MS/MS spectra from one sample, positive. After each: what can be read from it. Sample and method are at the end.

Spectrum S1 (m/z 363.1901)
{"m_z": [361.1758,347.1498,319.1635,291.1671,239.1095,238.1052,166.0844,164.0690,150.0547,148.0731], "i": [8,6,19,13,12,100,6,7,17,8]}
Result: Ion formula probably C19H27N2O5+. Eluted at 242 s.
Peaks:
  319.1635: C17H23N2O4+ loss of C2H4O
  291.1671: C16H23N2O3+ loss of C3H4O2
  238.1052: C12H16NO4+
  166.0844: C9H12NO2+
  164.0690: C9H10NO2+
  150.0547: C8H8NO2+

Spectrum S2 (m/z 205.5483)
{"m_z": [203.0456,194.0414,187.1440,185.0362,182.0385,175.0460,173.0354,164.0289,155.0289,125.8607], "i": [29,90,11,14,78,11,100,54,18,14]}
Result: Not annotated. Eluted at 244 s.

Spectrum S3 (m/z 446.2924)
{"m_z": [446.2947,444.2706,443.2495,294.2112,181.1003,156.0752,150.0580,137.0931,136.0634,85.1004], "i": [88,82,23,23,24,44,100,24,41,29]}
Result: Small ions: 85.1004 C6H13+. Eluted at 247 s.

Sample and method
Organism: Mus musculus
Acquired on: maXis
Preparation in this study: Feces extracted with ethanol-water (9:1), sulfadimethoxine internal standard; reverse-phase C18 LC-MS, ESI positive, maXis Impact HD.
Antibiotics: none
Genotype: wild type
Method: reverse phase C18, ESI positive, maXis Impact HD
Treatment: normal chow diet
Material: feces
Extract: ethanol-water (9:1)
Time: 6 months
Strain: C57Bl/6
Study: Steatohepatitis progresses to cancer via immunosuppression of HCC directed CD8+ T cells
